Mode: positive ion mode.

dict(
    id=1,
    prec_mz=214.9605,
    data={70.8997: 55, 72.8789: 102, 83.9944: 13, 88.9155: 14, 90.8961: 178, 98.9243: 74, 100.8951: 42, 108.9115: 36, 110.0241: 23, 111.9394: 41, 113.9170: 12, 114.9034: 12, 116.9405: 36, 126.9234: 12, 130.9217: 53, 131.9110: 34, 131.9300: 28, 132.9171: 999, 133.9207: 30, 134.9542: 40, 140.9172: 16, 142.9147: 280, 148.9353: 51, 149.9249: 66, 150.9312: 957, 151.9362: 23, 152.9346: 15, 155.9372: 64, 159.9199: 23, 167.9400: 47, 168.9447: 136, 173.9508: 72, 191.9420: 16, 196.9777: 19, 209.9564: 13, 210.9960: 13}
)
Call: Likely inorganic or metal-containing ion. (p = 0.80). tR 75 s.

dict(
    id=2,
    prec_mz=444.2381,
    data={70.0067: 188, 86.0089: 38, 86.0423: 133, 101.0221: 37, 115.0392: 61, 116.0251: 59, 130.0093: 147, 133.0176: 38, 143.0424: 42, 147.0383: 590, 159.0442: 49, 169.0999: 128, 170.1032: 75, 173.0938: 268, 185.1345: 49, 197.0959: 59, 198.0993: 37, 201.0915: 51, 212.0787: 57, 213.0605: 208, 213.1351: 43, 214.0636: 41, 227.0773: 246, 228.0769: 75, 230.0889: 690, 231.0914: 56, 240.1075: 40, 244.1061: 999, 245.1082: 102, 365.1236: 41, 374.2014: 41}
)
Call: Unassigned. tR 69 s.

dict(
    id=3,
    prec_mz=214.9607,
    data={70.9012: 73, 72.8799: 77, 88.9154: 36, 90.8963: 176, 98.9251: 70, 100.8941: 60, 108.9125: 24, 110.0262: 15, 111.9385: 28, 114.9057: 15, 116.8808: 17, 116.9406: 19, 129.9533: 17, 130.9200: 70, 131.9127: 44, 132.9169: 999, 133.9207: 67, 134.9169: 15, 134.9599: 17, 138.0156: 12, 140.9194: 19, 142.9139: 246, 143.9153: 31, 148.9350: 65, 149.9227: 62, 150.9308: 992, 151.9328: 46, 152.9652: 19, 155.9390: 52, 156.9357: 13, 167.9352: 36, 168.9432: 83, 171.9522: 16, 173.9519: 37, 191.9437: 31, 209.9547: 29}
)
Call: Likely inorganic or metal-containing ion. (p = 0.80). tR 69 s.

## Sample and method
Sample origin: Bifidobacterium longum subsp. infantis
Instrument: impact HD
Study design: Human gut bacteria were grown anaerobically in diluted BHI supplemented with coffee extract or a chemical mixture to study microbial biotransformation. Cultures of four species are compared with uninoculated medium controls and unsupplemented cultures.
This injection: time: 48 h; treatment: no supplement (control); strain: ATCC 15697; medium: diluted BHI; setting: anaerobic; extract: 50% methanol-water
Dataset: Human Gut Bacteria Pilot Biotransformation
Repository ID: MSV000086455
